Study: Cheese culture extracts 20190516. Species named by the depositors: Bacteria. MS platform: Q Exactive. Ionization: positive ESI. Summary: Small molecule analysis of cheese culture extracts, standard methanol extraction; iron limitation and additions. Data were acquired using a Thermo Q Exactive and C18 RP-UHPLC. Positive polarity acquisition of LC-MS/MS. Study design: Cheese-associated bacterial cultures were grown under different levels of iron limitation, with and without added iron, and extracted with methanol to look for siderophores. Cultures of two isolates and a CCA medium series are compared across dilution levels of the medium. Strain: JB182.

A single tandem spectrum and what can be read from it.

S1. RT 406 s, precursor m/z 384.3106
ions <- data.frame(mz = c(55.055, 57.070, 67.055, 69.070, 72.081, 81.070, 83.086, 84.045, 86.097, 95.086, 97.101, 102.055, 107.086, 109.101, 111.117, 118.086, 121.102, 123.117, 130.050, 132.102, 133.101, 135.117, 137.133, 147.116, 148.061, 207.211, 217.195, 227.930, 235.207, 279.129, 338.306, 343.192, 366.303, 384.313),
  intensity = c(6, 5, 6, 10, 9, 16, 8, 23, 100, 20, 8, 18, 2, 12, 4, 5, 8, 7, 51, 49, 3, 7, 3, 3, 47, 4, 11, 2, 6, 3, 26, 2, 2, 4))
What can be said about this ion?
Tentative composition C22H42NO4+.
Peak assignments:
55.055 = C4H7+
57.070 = C4H9+
67.055 = C5H7+
69.070 = C5H9+
72.081 = C4H10N+
81.070 = C6H9+
83.086 = C6H11+
84.045 = C4H6NO+
86.097 = C5H12N+
95.086 = C7H11+
97.101 = C7H13+
102.055 = C4H8NO2+
109.101 = C8H13+
111.117 = C8H15+
118.086 = C5H12NO2+
121.102 = C9H13+
123.117 = C9H15+
130.050 = C5H8NO3+
132.102 = C6H14NO2+
135.117 = C10H15+
148.061 = C5H10NO4+
207.211 = C15H27+
235.207 = C16H27O+
338.306 = C21H40NO2+ (loss of CH2O2)
384.313 = C22H42NO4+ (precursor)
